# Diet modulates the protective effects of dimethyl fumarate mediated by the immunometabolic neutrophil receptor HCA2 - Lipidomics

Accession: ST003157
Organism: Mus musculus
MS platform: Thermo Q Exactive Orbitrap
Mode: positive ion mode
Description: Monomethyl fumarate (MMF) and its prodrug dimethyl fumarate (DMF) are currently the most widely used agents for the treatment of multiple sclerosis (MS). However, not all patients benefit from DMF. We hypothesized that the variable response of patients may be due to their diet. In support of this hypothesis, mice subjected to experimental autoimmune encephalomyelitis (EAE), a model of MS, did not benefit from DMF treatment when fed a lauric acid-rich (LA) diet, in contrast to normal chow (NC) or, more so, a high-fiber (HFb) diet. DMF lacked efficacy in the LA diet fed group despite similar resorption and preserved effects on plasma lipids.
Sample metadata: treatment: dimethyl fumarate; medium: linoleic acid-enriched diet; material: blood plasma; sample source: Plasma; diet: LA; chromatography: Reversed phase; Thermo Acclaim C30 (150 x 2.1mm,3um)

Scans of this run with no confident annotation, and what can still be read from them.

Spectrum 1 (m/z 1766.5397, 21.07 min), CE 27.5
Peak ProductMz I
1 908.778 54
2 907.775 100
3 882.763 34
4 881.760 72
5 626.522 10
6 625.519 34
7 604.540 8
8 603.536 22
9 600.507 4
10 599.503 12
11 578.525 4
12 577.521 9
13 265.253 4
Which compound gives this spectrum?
Composition C114H205O12+; not identified further. Another ion of the same compound would help confirm this. Some main peaks are unassigned, so the spectrum may be mixed.

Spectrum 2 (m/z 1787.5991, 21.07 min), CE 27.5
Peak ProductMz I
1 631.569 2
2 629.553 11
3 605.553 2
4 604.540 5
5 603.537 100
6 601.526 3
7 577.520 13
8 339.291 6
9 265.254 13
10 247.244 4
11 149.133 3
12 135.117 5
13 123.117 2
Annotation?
Composition C114H212NO12+; not identified further. Another ion of the same compound would help confirm this. Some main peaks are unassigned, so the spectrum may be mixed.

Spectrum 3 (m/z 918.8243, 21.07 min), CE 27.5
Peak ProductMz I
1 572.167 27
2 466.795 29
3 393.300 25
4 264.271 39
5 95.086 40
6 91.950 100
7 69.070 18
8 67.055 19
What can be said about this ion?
Best ion formula, uncertain: C58H110NO6+. The selected precursor is its M+2 isotope peak.

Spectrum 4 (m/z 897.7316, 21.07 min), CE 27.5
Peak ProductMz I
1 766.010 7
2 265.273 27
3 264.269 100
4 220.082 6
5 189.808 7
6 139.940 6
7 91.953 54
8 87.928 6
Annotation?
Composition C55H102KO6+; not identified further. Another ion of the same compound would help confirm this. Some main peaks are unassigned, so the spectrum may be mixed.

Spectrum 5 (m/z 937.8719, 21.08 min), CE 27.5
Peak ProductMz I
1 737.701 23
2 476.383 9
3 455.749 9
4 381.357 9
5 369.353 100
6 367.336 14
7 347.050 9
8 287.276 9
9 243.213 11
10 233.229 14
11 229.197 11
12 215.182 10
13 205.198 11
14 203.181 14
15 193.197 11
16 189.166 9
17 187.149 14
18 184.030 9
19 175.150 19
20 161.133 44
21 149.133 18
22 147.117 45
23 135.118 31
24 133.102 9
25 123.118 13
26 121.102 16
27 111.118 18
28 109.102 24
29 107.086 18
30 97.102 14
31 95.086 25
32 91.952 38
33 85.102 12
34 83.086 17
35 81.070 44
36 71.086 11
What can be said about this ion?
Small ions: 161.133 C12H17+, 149.133 C11H17+, 147.117 C11H15+, 135.118 C10H15+, 133.102 C10H13+, 123.118 C9H15+, 121.102 C9H13+, 111.118 C8H15+, 109.102 C8H13+, 107.086 C8H11+, 97.102 C7H13+, 95.086 C7H11+, 85.102 C6H13+, 83.086 C6H11+, 81.070 C6H9+, 71.086 C5H11+.

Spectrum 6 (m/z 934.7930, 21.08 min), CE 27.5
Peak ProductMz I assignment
1 934.794 100 C60H104NO6+ (precursor)
2 922.216 2
3 652.537 17 C42H70NO4+
4 651.538 8 C43H71O4+
5 630.557 8
6 629.558 4 C41H73O4+
7 626.521 11 C40H68NO4+
8 625.514 4
9 604.540 8
10 603.538 5 C39H71O4+
11 294.287 2
12 265.253 2 C18H33O+
13 149.133 2 C11H17+
14 135.117 2 C10H15+
15 121.102 3 C9H13+
16 116.996 2
17 111.117 3 C8H15+
18 109.102 4 C8H13+
19 107.086 3 C8H11+
20 103.867 6
21 97.102 3 C7H13+
22 95.086 7 C7H11+
23 91.954 5
24 91.948 4
25 83.086 4 C6H11+
26 81.070 4 C6H9+
27 74.097 2
28 71.086 2 C5H11+
29 69.070 2 C5H9+
30 67.055 3 C5H7+
What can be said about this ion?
Best ion formula, uncertain: C60H104NO6+. A better scan would help confirm this. Confidence 0.71.

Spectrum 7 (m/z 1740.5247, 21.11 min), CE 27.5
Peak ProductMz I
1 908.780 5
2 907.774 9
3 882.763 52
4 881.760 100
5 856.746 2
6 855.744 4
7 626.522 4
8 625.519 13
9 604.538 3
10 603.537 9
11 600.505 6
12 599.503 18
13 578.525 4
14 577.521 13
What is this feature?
Composition C110H204NaO12+; not identified further. Another ion of the same compound would help confirm this. Some main peaks are unassigned, so the spectrum may be mixed.

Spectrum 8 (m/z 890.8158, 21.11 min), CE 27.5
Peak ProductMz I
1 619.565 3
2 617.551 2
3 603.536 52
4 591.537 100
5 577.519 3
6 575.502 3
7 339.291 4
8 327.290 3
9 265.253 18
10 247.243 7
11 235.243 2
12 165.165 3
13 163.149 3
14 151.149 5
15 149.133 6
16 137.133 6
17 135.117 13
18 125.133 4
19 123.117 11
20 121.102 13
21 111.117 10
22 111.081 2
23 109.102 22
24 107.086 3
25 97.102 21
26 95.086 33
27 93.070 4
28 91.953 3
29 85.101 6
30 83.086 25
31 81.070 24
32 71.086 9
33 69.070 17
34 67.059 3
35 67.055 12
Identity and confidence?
Best ion formula, uncertain: C56H106NO6+.

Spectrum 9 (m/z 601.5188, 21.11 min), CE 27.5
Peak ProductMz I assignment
1 601.521 51 C39H69O4+ (precursor)
2 265.253 7 C18H33O+
3 263.238 12 C18H31O+
4 247.243 6 C18H31+
5 175.149 6 C13H19+
6 163.148 9 C12H19+
7 161.133 9 C12H17+
8 151.148 6 C11H19+
9 149.132 18 C11H17+
10 147.117 8 C11H15+
11 137.133 12 C10H17+
12 135.117 29 C10H15+
13 133.102 10 C10H13+
14 123.117 28 C9H15+
15 121.102 38 C9H13+
16 119.086 6 C9H11+
17 111.117 10 C8H15+
18 109.102 52 C8H13+
19 107.086 21 C8H11+
20 99.081 6 C6H11O+
21 97.102 37 C7H13+
22 97.065 5 C6H9O+
23 95.086 100 C7H11+
24 93.070 20 C7H9+
25 91.954 10
26 91.055 7 C7H7+
27 85.101 5 C6H13+
28 85.065 6 C5H9O+
29 83.086 48 C6H11+
30 81.070 97 C6H9+
31 79.055 10 C6H7+
32 71.086 10 C5H11+
33 69.070 48 C5H9+
34 67.055 64 C5H7+
35 57.071 18 C4H9+
36 55.055 17 C4H7+
Best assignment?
C39H69O4+; most likely C39H70O5 as [M+H-H2O]+. No structure assigned. Confidence 0.90.

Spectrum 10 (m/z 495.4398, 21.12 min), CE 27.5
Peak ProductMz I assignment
1 495.441 46 C31H59O4+ (precursor)
2 460.665 8
3 375.032 7
4 183.175 25 C12H23O+
5 165.162 6
6 137.134 8 C10H17+
7 132.004 7
8 124.134 6
9 123.117 15 C9H15+
10 109.102 47 C8H13+
11 97.102 17 C7H13+
12 95.086 66 C7H11+
13 91.953 52
14 91.947 15
15 85.102 72 C6H13+
16 83.086 35 C6H11+
17 81.070 37 C6H9+
18 71.086 92 C5H11+
19 69.070 24 C5H9+
20 67.054 16 C5H7+
21 59.084 5
22 57.070 100 C4H9+
23 57.034 5 C3H5O+
24 55.055 6 C4H7+
Annotation?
Best ion formula, uncertain: C31H59O4+.

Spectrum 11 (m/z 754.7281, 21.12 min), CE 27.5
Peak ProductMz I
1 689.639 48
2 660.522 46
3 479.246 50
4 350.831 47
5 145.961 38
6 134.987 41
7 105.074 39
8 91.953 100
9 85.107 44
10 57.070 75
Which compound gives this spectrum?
Best ion formula, uncertain: C47H96NO5+. Some main peaks are unassigned, so the spectrum may be mixed.

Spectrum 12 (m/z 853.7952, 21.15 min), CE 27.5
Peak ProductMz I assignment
1 580.531 75 C36H70NO4+
2 579.528 100
3 578.524 40
4 577.515 9 C32H69N2O6+
5 554.514 37 C34H68NO4+
6 553.511 45
7 552.507 35
8 551.500 9
9 266.257 10
10 265.253 8 C18H33O+
11 241.244 7
12 240.241 16
13 239.237 15 C16H31O+
14 135.117 9 C10H15+
15 124.121 7
16 123.117 16 C9H15+
17 112.121 8
18 111.117 10 C8H15+
19 110.105 15
20 109.102 29 C8H13+
21 98.105 7
22 97.102 20 C7H13+
23 96.089 20
24 95.086 47 C7H11+
25 91.954 16
26 91.948 11
27 86.105 9
28 85.101 31 C6H13+
29 84.089 11
30 83.086 32 C6H11+
31 82.074 11
32 81.070 36 C6H9+
33 72.089 9
34 71.086 43 C5H11+
35 69.070 18 C5H9+
36 67.055 17 C5H7+
Best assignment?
Best ion formula, uncertain: C52H105N2O6+. Another ion of the same compound would help confirm this. Confidence 0.88.

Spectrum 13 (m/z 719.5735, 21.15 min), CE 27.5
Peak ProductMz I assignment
1 719.576 51 C49H76NaO2+ (precursor)
2 369.355 3
3 351.230 100
4 351.186 3
5 215.179 2
6 161.133 3
7 149.134 2
8 147.118 4 C11H15+
9 135.118 3
10 109.101 2
11 95.086 3
12 91.953 7
13 79.952 3
Best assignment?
Probably CE 22:6, C49H76O2, as [M+Na]+. Confidence 0.76.

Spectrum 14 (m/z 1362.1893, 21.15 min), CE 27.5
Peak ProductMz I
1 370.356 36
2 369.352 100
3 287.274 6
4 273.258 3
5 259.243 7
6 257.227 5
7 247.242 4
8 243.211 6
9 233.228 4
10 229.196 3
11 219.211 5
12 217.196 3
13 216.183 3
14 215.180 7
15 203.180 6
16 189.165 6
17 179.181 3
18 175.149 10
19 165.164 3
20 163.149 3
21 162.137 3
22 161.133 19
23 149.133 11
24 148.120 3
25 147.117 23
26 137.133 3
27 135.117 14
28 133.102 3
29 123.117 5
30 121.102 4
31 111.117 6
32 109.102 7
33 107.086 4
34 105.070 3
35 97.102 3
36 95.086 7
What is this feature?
Small ions: 161.133 C12H17+, 147.117 C11H15+, 135.117 C10H15+, 123.117 C9H15+, 111.117 C8H15+, 109.102 C8H13+, 95.086 C7H11+.

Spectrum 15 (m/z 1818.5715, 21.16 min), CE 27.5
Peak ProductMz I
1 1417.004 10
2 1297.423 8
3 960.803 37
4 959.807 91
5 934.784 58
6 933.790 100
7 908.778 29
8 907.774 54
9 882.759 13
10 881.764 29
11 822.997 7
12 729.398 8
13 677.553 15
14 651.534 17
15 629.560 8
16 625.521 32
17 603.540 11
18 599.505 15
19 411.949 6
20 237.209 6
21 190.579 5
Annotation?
Best ion formula, uncertain: C118H209O12+. Another ion of the same compound would help confirm this. Some main peaks are unassigned, so the spectrum may be mixed.

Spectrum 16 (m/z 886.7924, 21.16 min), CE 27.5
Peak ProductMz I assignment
1 630.551 17 C40H72NO4+
2 604.542 70
3 603.535 39 C39H71O4+
4 587.502 16 C38H67O4+
5 340.294 16
6 339.289 17 C21H39O3+
7 313.277 11
8 266.258 14
9 265.253 20 C18H33O+
10 248.246 14
11 247.243 19 C18H31+
12 219.767 12
13 163.149 10 C12H19+
14 149.133 17 C11H17+
15 137.133 15 C10H17+
16 135.117 47 C10H15+
17 123.117 37 C9H15+
18 122.105 12
19 121.102 61 C9H13+
20 111.117 31 C8H15+
21 111.081 14 C7H11O+
22 109.102 56 C8H13+
23 107.086 14 C8H11+
24 97.102 66 C7H13+
25 95.086 100 C7H11+
26 93.070 10 C7H9+
27 91.956 17
28 91.949 43
29 85.101 32 C6H13+
30 83.086 63 C6H11+
31 82.073 10
32 81.070 88 C6H9+
33 79.054 12 C6H7+
34 71.086 24 C5H11+
35 69.070 49 C5H9+
36 67.055 39 C5H7+
Identity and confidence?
Best ion formula, uncertain: C56H104NO6+.
